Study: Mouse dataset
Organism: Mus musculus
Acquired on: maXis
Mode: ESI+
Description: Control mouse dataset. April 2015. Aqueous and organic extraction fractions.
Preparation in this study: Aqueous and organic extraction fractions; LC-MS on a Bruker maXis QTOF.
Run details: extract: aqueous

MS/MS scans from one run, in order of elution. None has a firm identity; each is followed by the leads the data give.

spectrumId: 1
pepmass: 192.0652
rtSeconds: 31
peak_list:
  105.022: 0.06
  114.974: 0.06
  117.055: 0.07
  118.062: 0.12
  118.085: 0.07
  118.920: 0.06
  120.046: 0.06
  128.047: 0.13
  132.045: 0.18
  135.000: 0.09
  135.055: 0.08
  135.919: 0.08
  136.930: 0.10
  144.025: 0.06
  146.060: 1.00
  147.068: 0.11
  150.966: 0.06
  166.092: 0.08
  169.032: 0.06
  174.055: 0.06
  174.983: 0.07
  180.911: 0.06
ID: C10H10NO3+; most likely C10H9NO3 as [M+H]+. No structure assigned.
Peak assignments: 174.055 = C10H8NO2+; 147.068 = C9H9NO+•; 146.060 = C9H8NO+
Structure candidates for C10H9NO3 [M+H]+, most likely first: (2-oxo-2,3-dihydro-1H-indol-3-yl)acetic acid, O=C(O)CC1C(O)=Nc2ccccc21 28%; other 72%

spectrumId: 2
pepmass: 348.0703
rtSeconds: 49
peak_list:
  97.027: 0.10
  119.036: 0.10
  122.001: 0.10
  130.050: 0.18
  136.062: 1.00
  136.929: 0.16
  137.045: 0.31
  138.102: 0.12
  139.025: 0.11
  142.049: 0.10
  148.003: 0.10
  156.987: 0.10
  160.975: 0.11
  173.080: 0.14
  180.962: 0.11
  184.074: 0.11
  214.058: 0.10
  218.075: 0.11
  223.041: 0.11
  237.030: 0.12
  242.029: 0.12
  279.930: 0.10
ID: Tentatively adenosine 5'-monophosphate, Nc1ncnc2c1ncn2C1OC(COP(=O)(O)O)C(O)C1O or a related isomer (C10H14N5O7P, [M+H]+).
Peak assignments: 237.030 = C9H8N3O3P+•; 180.962 = C2H2N2O6P+; 160.975 = C3H2N2O4P+; 142.049 = C6H8NO3+; 139.025 = C4H3N4O2+; 138.102 = C7H12N3+; 130.050 = C5H8NO3+
Structure candidates for C10H14N5O7P [M+H]+, most likely first: adenosine 5'-monophosphate, Nc1ncnc2c1ncn2C1OC(COP(=O)(O)O)C(O)C1O 38%; 7-(5-O-phosphono-ribofuranosyl)-7H-purin-2-amine, N=c1nc2ncn(C3OC(COP(=O)(O)O)C(O)C3O)c2c[nH]1 4%; 2'-Adenylic acid, Nc1ncnc2c1ncn2C1OC(CO)C(O)C1OP(=O)(O)O 4%; other 54%

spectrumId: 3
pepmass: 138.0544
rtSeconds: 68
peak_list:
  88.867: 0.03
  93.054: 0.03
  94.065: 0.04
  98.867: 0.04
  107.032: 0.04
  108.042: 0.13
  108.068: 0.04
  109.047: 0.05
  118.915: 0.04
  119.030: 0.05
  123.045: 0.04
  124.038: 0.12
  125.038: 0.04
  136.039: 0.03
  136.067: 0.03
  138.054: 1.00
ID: Composition C7H8NO2+; not identified further.

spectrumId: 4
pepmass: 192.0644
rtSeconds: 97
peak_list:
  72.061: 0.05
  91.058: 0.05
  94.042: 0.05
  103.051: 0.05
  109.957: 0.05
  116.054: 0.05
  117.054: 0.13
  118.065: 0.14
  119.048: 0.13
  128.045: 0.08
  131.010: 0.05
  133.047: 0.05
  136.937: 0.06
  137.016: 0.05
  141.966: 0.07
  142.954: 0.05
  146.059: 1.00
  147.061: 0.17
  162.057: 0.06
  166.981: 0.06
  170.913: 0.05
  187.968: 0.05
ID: C10H10NO3+; most likely C10H9NO3 as [M+H]+. No structure assigned. A better scan would help confirm this.
Peak assignments: 146.059 = C9H8NO+; 119.048 = C8H7O+; 118.065 = C8H8N+

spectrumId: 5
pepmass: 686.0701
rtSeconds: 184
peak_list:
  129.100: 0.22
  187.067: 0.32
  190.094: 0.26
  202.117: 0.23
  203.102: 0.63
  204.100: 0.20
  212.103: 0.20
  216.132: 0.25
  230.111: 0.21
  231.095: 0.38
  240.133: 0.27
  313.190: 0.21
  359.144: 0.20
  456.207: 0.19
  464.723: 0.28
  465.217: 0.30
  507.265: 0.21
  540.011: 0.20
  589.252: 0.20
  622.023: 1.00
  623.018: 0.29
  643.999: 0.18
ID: Neutral losses: C6H10O4 to 540.011.

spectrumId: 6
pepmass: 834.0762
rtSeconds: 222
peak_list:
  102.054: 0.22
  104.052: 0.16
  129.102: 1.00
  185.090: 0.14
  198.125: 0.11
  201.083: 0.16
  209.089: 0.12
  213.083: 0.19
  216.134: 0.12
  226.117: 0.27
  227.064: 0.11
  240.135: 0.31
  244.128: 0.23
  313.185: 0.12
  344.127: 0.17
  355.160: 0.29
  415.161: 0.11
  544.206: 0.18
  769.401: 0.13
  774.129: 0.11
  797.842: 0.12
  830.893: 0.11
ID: By mass alone: 129.102 C6H13N2O+, 102.054 C4H8NO2+.

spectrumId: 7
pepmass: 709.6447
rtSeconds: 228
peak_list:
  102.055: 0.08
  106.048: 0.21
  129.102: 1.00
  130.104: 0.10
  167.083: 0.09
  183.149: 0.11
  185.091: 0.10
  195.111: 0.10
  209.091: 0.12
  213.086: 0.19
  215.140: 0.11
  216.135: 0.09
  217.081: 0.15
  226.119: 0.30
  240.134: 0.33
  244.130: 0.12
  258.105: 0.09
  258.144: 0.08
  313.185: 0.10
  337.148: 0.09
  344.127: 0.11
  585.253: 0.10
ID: By mass alone: 106.048 C3H8NO3+, 102.055 C4H8NO2+.

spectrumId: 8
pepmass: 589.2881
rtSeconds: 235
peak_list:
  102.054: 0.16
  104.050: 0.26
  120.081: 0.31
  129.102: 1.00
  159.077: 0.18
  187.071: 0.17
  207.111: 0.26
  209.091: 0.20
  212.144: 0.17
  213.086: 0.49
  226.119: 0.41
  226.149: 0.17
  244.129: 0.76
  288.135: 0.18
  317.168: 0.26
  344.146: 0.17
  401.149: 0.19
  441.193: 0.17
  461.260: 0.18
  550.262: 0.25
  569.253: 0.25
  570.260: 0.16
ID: By mass alone: 120.081 C8H10N+, 102.054 C4H8NO2+. Possible markers: 120.081 (phenylalanine immonium).

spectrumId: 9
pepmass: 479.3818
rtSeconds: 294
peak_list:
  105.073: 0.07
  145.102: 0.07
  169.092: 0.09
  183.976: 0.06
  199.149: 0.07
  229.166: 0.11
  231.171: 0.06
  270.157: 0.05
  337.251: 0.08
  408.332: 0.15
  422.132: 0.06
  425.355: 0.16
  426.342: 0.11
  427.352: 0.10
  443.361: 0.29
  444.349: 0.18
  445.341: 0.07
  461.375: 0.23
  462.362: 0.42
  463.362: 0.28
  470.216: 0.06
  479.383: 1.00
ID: Composition C28H51N2O4+; not identified further. A better scan would help confirm this.

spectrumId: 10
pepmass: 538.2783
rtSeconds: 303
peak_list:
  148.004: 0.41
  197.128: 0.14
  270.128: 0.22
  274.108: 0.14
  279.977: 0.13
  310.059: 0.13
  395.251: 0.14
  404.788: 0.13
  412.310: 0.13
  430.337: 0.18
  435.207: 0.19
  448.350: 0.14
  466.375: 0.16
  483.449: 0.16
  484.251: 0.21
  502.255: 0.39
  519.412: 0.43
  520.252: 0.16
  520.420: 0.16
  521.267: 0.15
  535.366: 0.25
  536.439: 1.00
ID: Best ion formula, uncertain: C26H45NNaO7S+.

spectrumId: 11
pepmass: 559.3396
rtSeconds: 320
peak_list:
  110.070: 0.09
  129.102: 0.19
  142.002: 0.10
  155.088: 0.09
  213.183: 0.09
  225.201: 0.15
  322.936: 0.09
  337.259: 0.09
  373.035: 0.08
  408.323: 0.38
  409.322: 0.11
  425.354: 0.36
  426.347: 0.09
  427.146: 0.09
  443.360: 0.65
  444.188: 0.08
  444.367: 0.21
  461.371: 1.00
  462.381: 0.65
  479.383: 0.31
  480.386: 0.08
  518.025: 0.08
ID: C28H51N2O7S+; most likely C28H50N2O7S as [M+H]+. No structure assigned.
Peak assignments: 479.383 = C28H51N2O4+; 462.381 = C28H50N2O3+•; 461.371 = C28H49N2O3+; 444.367 = C25H50NO5+; 425.354 = C25H49N2OS+; 408.323 = C25H44O4+•; 213.183 = C13H25O2+; 155.088 = C9H15S+; 129.102 = C6H13N2O+
Structure candidates for C28H50N2O7S [M+H]+, most likely first: CC(CCC(=O)NCCCCN)C1CCC2C3C(O)CC4CC(OS(=O)(=O)O)CCC4(C)C3CC(O)C12C (in silico) 17%; CC(CCC(=O)NCCCCN)C1CCC2C3C(O)CC4CC(O)CCC4(C)C3CC(OS(=O)(=O)O)C12C (in silico) 4%; CC(CCC(=O)NCCCCN)C1CCC2C3C(OS(=O)(=O)O)CC4CC(O)CCC4(C)C3CC(O)C12C (in silico) 3%; other 76%

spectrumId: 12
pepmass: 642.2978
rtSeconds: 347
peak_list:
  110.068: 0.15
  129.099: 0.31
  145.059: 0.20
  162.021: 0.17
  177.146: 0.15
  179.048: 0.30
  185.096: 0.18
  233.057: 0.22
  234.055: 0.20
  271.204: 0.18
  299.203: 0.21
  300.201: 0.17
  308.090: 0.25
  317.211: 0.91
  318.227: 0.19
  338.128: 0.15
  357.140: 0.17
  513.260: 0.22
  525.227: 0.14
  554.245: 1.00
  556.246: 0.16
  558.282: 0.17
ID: No annotation.

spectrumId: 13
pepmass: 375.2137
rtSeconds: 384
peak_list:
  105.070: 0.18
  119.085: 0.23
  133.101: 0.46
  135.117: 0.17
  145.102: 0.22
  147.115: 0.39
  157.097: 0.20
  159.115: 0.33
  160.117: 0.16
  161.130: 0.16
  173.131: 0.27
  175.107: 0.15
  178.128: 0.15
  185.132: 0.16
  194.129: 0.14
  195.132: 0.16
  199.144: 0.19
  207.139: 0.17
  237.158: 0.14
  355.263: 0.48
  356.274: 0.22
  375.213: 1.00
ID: Best ion formula, uncertain: C20H32NaO5+.
Peak assignments: 375.213 = precursor; 194.129 = C12H18O2+•; 185.132 = C14H17+; 175.107 = C10H16NaO+; 173.131 = C13H17+; 147.115 = C11H15+; 135.117 = C10H15+; 133.101 = C10H13+; 119.085 = C9H11+; 105.070 = C8H9+

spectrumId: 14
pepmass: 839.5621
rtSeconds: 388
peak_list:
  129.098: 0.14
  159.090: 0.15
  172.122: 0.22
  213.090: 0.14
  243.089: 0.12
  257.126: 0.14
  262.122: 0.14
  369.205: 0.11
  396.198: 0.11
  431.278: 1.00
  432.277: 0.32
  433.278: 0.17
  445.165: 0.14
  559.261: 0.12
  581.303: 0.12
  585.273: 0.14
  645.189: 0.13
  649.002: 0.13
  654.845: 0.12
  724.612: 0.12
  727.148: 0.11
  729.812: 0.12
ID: Composition C48H80NaO10+; not identified further. A better scan would help confirm this.

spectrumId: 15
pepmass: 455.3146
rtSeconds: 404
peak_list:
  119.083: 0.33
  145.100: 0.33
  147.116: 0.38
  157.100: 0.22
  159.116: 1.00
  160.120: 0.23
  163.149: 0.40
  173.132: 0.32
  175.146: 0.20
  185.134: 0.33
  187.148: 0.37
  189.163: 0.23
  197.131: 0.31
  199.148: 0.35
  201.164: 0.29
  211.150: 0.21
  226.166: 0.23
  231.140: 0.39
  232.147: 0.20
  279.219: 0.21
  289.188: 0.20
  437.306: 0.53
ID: Best ion formula, uncertain: C29H43O4+.
Peak assignments: 437.306 = C29H41O3+; 201.164 = C15H21+; 199.148 = C15H19+; 197.131 = C15H17+; 189.163 = C14H21+; 187.148 = C14H19+; 173.132 = C13H17+; 159.116 = C12H15+; 157.100 = C12H13+; 147.116 = C11H15+; 145.100 = C11H13+
